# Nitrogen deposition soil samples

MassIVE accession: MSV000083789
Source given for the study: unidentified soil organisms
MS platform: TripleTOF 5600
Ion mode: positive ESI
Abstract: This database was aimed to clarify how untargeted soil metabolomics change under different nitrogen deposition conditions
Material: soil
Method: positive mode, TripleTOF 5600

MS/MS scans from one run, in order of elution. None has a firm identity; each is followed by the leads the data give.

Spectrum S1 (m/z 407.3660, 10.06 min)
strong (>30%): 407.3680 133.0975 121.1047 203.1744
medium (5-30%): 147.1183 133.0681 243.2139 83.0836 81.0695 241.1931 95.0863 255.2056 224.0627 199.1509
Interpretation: Fragments with one fitting formula: 147.1183 C11H15+, 95.0863 C7H11+. No formula scored well. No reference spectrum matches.

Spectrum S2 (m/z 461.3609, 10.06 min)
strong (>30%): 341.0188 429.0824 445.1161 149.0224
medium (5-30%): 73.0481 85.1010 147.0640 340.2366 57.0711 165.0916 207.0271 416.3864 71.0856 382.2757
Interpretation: Reads as siloxane background ion. (p = 0.95)

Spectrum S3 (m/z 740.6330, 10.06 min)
strong (>30%): 645.6248 681.6399 [C50H81+ (loss of CHNO2)] 705.5988 [C51H77O+ (loss of H2O + NH3)] 381.3816 645.5857 645.6548
medium (5-30%): 364.3580 [C24H46NO+] 663.6478 663.6044 [C46H79O2+ (loss of C5H3N)] 722.6071 723.6005 681.6705 598.4255 705.5736
Interpretation: Tentative composition C51H82NO2+. (p = 0.60)
